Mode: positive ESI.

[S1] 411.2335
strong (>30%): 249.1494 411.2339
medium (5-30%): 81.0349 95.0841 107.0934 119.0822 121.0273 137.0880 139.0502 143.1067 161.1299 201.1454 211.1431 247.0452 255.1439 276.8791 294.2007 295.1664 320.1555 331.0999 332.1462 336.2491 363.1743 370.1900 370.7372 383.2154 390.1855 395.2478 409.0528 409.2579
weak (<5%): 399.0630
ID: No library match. No formula scored well. Small ions: 143.1067 C8H15O2+, 139.0502 C6H7N2O2+. Observed at 343 s.

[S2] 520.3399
strong (>30%): 104.1066 184.0749 520.3353
medium (5-30%): 93.0692 105.1092 122.0640 123.1161 124.0465 151.0744 163.0103 169.0993 173.1037 185.0780 190.0340 209.1151 215.1221 267.1614 269.1537 277.1604 293.2162 327.1114 331.2231 337.2727 388.2404 392.0689 401.2542 407.2176 428.2381 449.7455 459.2813 477.3143 482.2827 500.3304 502.3256 517.3162 518.2209
ID: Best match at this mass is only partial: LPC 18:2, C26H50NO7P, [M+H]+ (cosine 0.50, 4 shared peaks). No formula scored well. Small ions: 123.1161 C9H15+, 104.1066 C5H14NO+, 93.0692 C7H9+. Observed at 352 s.

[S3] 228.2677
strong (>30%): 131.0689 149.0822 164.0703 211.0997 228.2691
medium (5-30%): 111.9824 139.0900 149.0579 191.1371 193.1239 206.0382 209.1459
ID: Best ion formula, uncertain: C15H34N+. A better scan would help confirm this. Much of the strong signal is not assigned to this ion. Observed at 317 s.

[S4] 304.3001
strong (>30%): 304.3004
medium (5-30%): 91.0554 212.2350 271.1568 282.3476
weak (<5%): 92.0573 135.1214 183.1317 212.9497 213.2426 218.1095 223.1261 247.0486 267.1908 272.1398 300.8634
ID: The ion is C21H38N+. A better scan would help confirm this. Observed at 357 s.

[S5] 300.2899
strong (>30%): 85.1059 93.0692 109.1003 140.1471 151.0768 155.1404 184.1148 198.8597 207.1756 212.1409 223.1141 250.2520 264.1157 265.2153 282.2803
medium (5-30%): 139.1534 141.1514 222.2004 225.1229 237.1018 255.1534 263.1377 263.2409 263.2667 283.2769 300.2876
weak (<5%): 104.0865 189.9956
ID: The ion is C18H38NO2+. Observed at 343 s.

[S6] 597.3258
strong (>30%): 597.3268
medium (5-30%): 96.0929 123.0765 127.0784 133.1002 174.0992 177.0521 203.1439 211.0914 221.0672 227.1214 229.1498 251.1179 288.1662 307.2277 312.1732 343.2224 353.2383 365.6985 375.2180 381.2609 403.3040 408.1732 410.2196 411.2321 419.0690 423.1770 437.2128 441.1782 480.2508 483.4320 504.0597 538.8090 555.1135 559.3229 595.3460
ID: The ion is C29H50NaO11+. This ion alone may not settle the call. Observed at 319 s.

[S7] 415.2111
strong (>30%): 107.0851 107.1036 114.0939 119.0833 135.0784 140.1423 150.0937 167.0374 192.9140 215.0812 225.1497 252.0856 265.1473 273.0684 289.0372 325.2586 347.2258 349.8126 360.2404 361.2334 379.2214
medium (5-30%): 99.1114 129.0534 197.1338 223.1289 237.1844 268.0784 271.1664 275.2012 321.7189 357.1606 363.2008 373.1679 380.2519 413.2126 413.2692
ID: Best ion formula, uncertain: C24H31O6+. A better scan would help confirm this. Much of the strong signal is not assigned to this ion. Observed at 329 s.

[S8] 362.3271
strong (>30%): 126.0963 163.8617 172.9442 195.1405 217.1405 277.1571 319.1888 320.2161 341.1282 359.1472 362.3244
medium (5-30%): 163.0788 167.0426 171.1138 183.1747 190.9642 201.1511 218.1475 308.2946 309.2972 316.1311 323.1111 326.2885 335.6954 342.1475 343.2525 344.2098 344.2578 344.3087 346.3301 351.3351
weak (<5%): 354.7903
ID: Best ion formula, uncertain: C20H44NO4+. Much of the strong signal is not assigned to this ion. Observed at 335 s.

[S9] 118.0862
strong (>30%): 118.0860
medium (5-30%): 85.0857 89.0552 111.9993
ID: Best ion formula, uncertain: C5H12NO2+. Observed at 355 s.

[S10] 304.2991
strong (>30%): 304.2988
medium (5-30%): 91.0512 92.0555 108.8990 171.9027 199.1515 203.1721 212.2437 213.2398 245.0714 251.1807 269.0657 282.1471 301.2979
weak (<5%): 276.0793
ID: Best ion formula, uncertain: C21H38N+. A better scan would help confirm this. Much of the strong signal is not assigned to this ion. Observed at 359 s.

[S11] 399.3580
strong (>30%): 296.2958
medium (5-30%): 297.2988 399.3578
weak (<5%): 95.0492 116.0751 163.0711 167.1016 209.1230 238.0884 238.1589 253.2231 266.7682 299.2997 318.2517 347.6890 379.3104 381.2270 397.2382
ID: Best ion formula, uncertain: C23H47N2O3+. A better scan would help confirm this. (p = 0.70). Observed at 361 s.
Peak assignments: 296.2958: C19H38NO+; 399.3578: precursor
Ranked candidates for C23H46N2O3 [M+H]+: pendecamaine, CCCCCCCCCCCCCCCC(=O)NCCC[N+](C)(C)CC(=O)[O-]: 0.31; something else: 0.69

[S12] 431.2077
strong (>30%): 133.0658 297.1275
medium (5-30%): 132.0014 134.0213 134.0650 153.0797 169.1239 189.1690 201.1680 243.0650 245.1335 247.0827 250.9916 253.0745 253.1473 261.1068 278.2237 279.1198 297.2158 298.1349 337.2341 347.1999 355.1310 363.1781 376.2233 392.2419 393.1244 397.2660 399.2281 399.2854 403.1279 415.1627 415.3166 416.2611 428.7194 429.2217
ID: Best ion formula, uncertain: C24H31O7+. A better scan would help confirm this. Observed at 316 s.

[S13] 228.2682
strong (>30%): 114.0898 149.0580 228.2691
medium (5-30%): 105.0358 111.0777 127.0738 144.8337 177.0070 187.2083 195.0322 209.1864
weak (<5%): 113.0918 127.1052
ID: Best ion formula, uncertain: C15H34N+. A better scan would help confirm this. Much of the strong signal is not assigned to this ion. Observed at 319 s.

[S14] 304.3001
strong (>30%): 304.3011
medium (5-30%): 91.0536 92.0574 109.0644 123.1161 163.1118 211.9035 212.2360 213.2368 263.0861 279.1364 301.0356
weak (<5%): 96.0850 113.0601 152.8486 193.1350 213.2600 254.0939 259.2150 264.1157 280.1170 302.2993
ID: The ion is C21H38N+. Observed at 354 s.

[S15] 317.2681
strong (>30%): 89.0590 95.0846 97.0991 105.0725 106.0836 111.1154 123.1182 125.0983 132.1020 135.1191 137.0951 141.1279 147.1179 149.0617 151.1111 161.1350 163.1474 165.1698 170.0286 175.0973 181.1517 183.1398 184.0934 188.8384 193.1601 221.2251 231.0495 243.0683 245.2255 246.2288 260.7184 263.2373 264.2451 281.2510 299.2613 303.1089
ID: Best ion formula, uncertain: C18H37O4+. A better scan would help confirm this. Observed at 341 s.

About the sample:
Organism: Homo sapiens
Instrument: maXis
Study design: Skin swabs from a single volunteer were collected at psoriasis lesions and at nearby healthy skin to compare skin metabolites. The design is a pilot observational comparison of lesional versus healthy skin, with blanks and empty swabs.
Sample: material: skin swab; method: C18 reverse phase, ESI positive, maXis; clinical group: healthy; extract: ethanol-water (1:1)
Study: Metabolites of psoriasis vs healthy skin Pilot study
